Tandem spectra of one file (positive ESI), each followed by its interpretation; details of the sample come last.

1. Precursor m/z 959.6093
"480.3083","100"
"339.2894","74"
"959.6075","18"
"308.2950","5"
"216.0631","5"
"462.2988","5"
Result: Tentative composition C46H93N2O14P2+. RT = 12.9 min.
Peak formulas, by exact mass: m/z 216.0631 C5H15NO6P+; m/z 308.2950 C20H38NO+; m/z 339.2894 C21H39O3+; m/z 480.3083 C23H47NO7P+; m/z 959.6075 precursor

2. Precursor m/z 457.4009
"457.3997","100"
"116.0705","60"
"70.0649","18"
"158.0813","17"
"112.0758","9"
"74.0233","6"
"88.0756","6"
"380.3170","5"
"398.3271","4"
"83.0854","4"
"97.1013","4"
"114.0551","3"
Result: Tentative formulas, best first: C26H53N2O4+ (score 0.80, explains 97%). The first would be C26H52N2O4 as [M+H]+. Under C26H53N2O4+: main product ions: 398.3271 C23H44NO4+, 380.3170 C23H42NO3+, 158.0813 C7H12NO3+, 116.0705 C5H10NO2+, 114.0551 C5H8NO2+, 112.0758 C6H10NO+, 97.1013 C7H13+, 88.0756 C4H10NO+, 83.0854 C6H11+, 74.0233 C2H4NO2+, 70.0649 C4H8N+. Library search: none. RT = 13.0 min

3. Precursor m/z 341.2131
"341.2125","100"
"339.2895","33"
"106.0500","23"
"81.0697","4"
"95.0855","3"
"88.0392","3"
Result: Fragments with one fitting formula: 106.0500 C3H8NO3+, 95.0855 C7H11+, 88.0392 C3H6NO2+, 81.0697 C6H9+. No confident formula. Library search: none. RT = 13.0 min

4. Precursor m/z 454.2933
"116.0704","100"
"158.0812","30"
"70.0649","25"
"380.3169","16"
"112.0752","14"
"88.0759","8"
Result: Tentative formulas, best first: C21H45NO7P+ (score 0.66, explains 87%). The first would be C21H44NO7P as [M+H]+. Under C21H45NO7P+: main product ions: 158.0812 C7H12NO3+, 116.0704 C5H10NO2+, 112.0752 C6H10NO+, 88.0759 C4H10NO+, 70.0649 C4H8N+. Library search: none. RT = 13.0 min

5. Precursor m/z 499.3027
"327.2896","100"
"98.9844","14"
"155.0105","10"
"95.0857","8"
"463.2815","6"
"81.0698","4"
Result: Tentatively the lipid LPG 17:0 (C23H47O9P, [M+H]+). RT = 13.0 min.
Peak formulas, by exact mass: m/z 81.0698 C6H9+; m/z 95.0857 C7H11+; m/z 98.9844 H4O4P+; m/z 155.0105 C3H8O5P+; m/z 327.2896 C20H39O3+ loss of C3H9O6P; m/z 463.2815 C23H44O7P+ loss of 2 H2O

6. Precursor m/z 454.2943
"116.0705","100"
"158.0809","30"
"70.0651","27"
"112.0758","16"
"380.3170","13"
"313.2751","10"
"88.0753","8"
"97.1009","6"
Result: Precursor loses C2H8NO4P to 313.2751. Fragments with one fitting formula: 158.0809 C7H12NO3+, 116.0705 C5H10NO2+, 112.0758 C6H10NO+, 97.1009 C7H13+, 88.0753 C4H10NO+, 70.0651 C4H8N+. Tentative formulas, best first: C21H45NO7P+ (score 0.46, explains 81%); C28H40NO4+ (score 0.31, explains 90%). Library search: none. RT = 13.0 min

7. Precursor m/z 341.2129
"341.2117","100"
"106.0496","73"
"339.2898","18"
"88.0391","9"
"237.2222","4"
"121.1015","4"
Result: Fragments with one fitting formula: 106.0496 C3H8NO3+, 88.0391 C3H6NO2+. No confident formula. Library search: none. RT = 13.0 min

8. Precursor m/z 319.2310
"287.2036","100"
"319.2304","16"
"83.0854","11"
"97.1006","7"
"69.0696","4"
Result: Precursor loses CH4O to 287.2036. Fragments with one fitting formula: 97.1006 C7H13+, 83.0854 C6H11+. Tentative formulas, best first: C17H35O3S+ (score 0.44, explains 92%). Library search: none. RT = 13.1 min

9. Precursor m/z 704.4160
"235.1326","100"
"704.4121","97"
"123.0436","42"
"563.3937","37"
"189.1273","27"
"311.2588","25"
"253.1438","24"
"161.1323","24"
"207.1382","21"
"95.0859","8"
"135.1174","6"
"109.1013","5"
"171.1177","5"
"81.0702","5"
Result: Tentative composition C35H63NO11P+. RT = 13.4 min.
Peak formulas, by exact mass: m/z 81.0702 C6H9+; m/z 95.0859 C7H11+; m/z 109.1013 C8H13+; m/z 123.0436 C7H7O2+; m/z 135.1174 C10H15+; m/z 161.1323 C12H17+; m/z 189.1273 C13H17O+; m/z 207.1382 C13H19O2+; m/z 235.1326 C14H19O3+; m/z 253.1438 C14H21O4+; m/z 311.2588 C19H35O3+; m/z 563.3937 C33H55O7+ loss of C2H8NO4P; m/z 704.4121 precursor

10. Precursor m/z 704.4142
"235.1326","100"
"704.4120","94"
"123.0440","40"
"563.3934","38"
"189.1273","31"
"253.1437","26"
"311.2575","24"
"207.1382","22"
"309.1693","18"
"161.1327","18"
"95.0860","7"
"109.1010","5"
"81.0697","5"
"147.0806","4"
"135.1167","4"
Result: Tentative composition C35H63NO11P+. RT = 13.4 min.
Peak formulas, by exact mass: m/z 81.0697 C6H9+; m/z 95.0860 C7H11+; m/z 109.1010 C8H13+; m/z 123.0440 C7H7O2+; m/z 135.1167 C10H15+; m/z 147.0806 C10H11O+; m/z 161.1327 C12H17+; m/z 189.1273 C13H17O+; m/z 207.1382 C13H19O2+; m/z 235.1326 C14H19O3+; m/z 253.1437 C14H21O4+; m/z 309.1693 C17H25O5+; m/z 311.2575 C19H35O3+; m/z 563.3934 C33H55O7+ loss of C2H8NO4P; m/z 704.4120 precursor

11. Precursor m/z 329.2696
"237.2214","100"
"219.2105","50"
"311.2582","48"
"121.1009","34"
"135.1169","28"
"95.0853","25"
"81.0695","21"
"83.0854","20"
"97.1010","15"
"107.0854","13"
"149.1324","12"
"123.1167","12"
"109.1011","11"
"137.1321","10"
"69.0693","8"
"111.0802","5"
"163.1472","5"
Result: Probably MG 16:1, C19H36O4, as [M+H]+. RT = 14.5 min.
Peak formulas, by exact mass: m/z 69.0693 C5H9+; m/z 81.0695 C6H9+; m/z 83.0854 C6H11+; m/z 95.0853 C7H11+; m/z 97.1010 C7H13+; m/z 107.0854 C8H11+; m/z 109.1011 C8H13+; m/z 111.0802 C7H11O+; m/z 121.1009 C9H13+; m/z 123.1167 C9H15+; m/z 135.1169 C10H15+ loss of C9H22O4; m/z 137.1321 C10H17+ loss of C9H20O4; m/z 149.1324 C11H17+ loss of C8H20O4; m/z 163.1472 C12H19+ loss of C7H18O4; m/z 219.2105 C16H27+ loss of C3H10O4; m/z 237.2214 C16H29O+ loss of C3H8O3; m/z 311.2582 C19H35O3+ loss of H2O

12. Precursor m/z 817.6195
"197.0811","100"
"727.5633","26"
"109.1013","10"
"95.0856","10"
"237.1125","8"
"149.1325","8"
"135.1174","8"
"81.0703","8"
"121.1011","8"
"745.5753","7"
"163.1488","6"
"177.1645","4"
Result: Fragments with one fitting formula: 149.1325 C11H17+, 121.1011 C9H13+, 109.1013 C8H13+, 95.0856 C7H11+, 81.0703 C6H9+. No confident formula. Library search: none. RT = 15.2 min

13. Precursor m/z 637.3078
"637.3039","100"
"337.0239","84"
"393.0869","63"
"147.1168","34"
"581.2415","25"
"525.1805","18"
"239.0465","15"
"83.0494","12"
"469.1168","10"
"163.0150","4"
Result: [M+H]+ of C33H50O8P2; best candidate, uncertain: CC(C)(C)c1ccc(OP2(=O)OCC3(CO2)COP(=O)(Oc2ccc(C(C)(C)C)cc2C(C)(C)C)OC3)c(C(C)(C)C)c1. RT = 16.7 min.
Candidates for C33H50O8P2 [M+H]+, with the chance of each: CC(C)(C)c1ccc(OP2(=O)OCC3(CO2)COP(=O)(Oc2ccc(C(C)(C)C)cc2C(C)(C)C)OC3)c(C(C)(C)C)c1, p=64%; other, p=36%
Peak formulas, by exact mass: m/z 83.0494 C5H7O+; m/z 147.1168 C11H15+; m/z 163.0150 C5H8O4P+; m/z 239.0465 C11H12O4P+; m/z 337.0239 C11H15O8P2+; m/z 393.0869 C15H23O8P2+; m/z 469.1168 C21H27O8P2+ loss of C12H24; m/z 525.1805 C25H35O8P2+ loss of C8H16; m/z 581.2415 C29H43O8P2+ loss of C4H8; m/z 637.3039 precursor

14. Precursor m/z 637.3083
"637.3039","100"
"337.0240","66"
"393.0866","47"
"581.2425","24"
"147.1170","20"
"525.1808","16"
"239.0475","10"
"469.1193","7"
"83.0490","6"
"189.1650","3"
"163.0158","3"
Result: [M+H]+ of C33H50O8P2; best candidate, uncertain: CC(C)(C)c1ccc(OP2(=O)OCC3(CO2)COP(=O)(Oc2ccc(C(C)(C)C)cc2C(C)(C)C)OC3)c(C(C)(C)C)c1. RT = 16.7 min.
Candidates for C33H50O8P2 [M+H]+, with the chance of each: CC(C)(C)c1ccc(OP2(=O)OCC3(CO2)COP(=O)(Oc2ccc(C(C)(C)C)cc2C(C)(C)C)OC3)c(C(C)(C)C)c1, p=64%; other, p=36%
Peak formulas, by exact mass: m/z 83.0490 C5H7O+; m/z 147.1170 C11H15+; m/z 337.0240 C11H15O8P2+; m/z 393.0866 C15H23O8P2+; m/z 525.1808 C25H35O8P2+ loss of C8H16; m/z 581.2425 C29H43O8P2+ loss of C4H8; m/z 637.3039 precursor

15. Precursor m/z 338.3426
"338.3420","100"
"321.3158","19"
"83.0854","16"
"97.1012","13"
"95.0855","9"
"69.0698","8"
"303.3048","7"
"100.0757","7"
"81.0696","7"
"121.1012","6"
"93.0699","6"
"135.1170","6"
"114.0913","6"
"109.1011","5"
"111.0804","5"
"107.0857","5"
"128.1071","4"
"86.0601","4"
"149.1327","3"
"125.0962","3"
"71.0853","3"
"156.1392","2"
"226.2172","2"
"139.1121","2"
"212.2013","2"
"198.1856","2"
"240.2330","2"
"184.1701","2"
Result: Ion C22H44NO+, likely [M+H]+ of C22H43NO; structure open. RT = 18.9 min.
Peak formulas, by exact mass: m/z 69.0698 C5H9+; m/z 71.0853 C5H11+; m/z 81.0696 C6H9+; m/z 83.0854 C6H11+; m/z 86.0601 C4H8NO+; m/z 93.0699 C7H9+; m/z 95.0855 C7H11+; m/z 97.1012 C7H13+; m/z 100.0757 C5H10NO+; m/z 107.0857 C8H11+; m/z 109.1011 C8H13+; m/z 111.0804 C7H11O+; m/z 114.0913 C6H12NO+; m/z 121.1012 C9H13+; m/z 125.0962 C8H13O+; m/z 128.1071 C7H14NO+; m/z 135.1170 C10H15+; m/z 139.1121 C9H15O+ loss of C13H29N; m/z 149.1327 C11H17+ loss of C11H27NO; m/z 184.1701 C11H22NO+ loss of C11H22; m/z 198.1856 C12H24NO+ loss of C10H20; m/z 212.2013 C13H26NO+ loss of C9H18; m/z 226.2172 C14H28NO+ loss of C8H16; m/z 303.3048 C22H39+ loss of H2O + NH3; m/z 321.3158 C22H41O+ loss of NH3; m/z 338.3420 precursor

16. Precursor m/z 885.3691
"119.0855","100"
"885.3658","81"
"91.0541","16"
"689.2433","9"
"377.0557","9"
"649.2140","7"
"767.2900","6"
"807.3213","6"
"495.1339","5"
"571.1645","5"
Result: Fragments with one fitting formula: 119.0855 C9H11+, 91.0541 C7H7+. No confident formula. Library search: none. RT = 18.9 min

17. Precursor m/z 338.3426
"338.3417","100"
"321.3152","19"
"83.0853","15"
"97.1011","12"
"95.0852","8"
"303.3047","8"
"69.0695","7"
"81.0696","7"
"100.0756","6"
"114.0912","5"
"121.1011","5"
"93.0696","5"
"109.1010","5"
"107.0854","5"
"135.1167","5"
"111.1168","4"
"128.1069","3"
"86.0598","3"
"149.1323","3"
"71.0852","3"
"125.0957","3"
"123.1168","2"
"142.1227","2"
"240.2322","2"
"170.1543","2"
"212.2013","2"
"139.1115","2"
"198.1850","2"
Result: Ion C22H44NO+, likely [M+H]+ of C22H43NO; structure open. Class: Fatty Acyls. RT = 18.9 min.
Peak formulas, by exact mass: m/z 69.0695 C5H9+; m/z 71.0852 C5H11+; m/z 81.0696 C6H9+; m/z 83.0853 C6H11+; m/z 86.0598 C4H8NO+; m/z 93.0696 C7H9+; m/z 95.0852 C7H11+; m/z 97.1011 C7H13+; m/z 100.0756 C5H10NO+; m/z 107.0854 C8H11+; m/z 109.1010 C8H13+; m/z 111.1168 C8H15+; m/z 114.0912 C6H12NO+; m/z 121.1011 C9H13+; m/z 123.1168 C9H15+; m/z 125.0957 C8H13O+; m/z 128.1069 C7H14NO+; m/z 135.1167 C10H15+; m/z 139.1115 C9H15O+ loss of C13H29N; m/z 142.1227 C8H16NO+ loss of C14H28; m/z 149.1323 C11H17+ loss of C11H27NO; m/z 170.1543 C10H20NO+ loss of C12H24; m/z 198.1850 C12H24NO+ loss of C10H20; m/z 212.2013 C13H26NO+ loss of C9H18; m/z 240.2322 C15H30NO+ loss of C7H14; m/z 303.3047 C22H39+ loss of H2O + NH3; m/z 321.3152 C22H41O+ loss of NH3; m/z 338.3417 precursor

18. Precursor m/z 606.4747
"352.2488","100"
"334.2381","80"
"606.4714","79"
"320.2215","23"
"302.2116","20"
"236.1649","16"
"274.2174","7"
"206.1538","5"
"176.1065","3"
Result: Tentative formulas, best first: C36H64NO6+ (score 0.86, explains 93%). Under C36H64NO6+: main product ions: 352.2488 C20H34NO4+, 334.2381 C20H32NO3+, 320.2215 C19H30NO3+, 302.2116 C19H28NO2+, 236.1649 C14H22NO2+, 206.1538 C13H20NO+. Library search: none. RT = 18.9 min

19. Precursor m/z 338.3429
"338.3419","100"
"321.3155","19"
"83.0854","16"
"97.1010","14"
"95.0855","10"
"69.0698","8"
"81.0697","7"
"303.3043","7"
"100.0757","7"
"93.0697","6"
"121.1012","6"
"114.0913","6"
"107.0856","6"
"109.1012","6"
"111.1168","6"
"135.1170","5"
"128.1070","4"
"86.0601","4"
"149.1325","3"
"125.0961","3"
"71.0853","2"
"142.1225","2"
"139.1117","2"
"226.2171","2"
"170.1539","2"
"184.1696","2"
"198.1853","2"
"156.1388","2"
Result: Ion C22H44NO+, likely [M+H]+ of C22H43NO; structure open. RT = 19.1 min.
Peak formulas, by exact mass: m/z 69.0698 C5H9+; m/z 71.0853 C5H11+; m/z 81.0697 C6H9+; m/z 83.0854 C6H11+; m/z 86.0601 C4H8NO+; m/z 93.0697 C7H9+; m/z 95.0855 C7H11+; m/z 97.1010 C7H13+; m/z 100.0757 C5H10NO+; m/z 107.0856 C8H11+; m/z 109.1012 C8H13+; m/z 111.1168 C8H15+; m/z 114.0913 C6H12NO+; m/z 121.1012 C9H13+; m/z 125.0961 C8H13O+; m/z 128.1070 C7H14NO+; m/z 135.1170 C10H15+; m/z 139.1117 C9H15O+ loss of C13H29N; m/z 142.1225 C8H16NO+ loss of C14H28; m/z 149.1325 C11H17+ loss of C11H27NO; m/z 156.1388 C9H18NO+ loss of C13H26; m/z 170.1539 C10H20NO+ loss of C12H24; m/z 184.1696 C11H22NO+ loss of C11H22; m/z 198.1853 C12H24NO+ loss of C10H20; m/z 226.2171 C14H28NO+ loss of C8H16; m/z 303.3043 C22H39+ loss of H2O + NH3; m/z 321.3155 C22H41O+ loss of NH3; m/z 338.3419 precursor

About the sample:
Species: Vibrio
Mass spectrometer: impact II
Preparation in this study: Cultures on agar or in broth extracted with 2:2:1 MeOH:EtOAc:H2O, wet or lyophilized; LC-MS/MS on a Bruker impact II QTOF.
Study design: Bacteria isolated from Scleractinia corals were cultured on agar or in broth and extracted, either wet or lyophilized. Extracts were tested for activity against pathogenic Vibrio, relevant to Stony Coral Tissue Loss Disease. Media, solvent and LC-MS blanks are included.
Strain: Ofav3-11
Medium: agar
Extract: Lyophilized
Title: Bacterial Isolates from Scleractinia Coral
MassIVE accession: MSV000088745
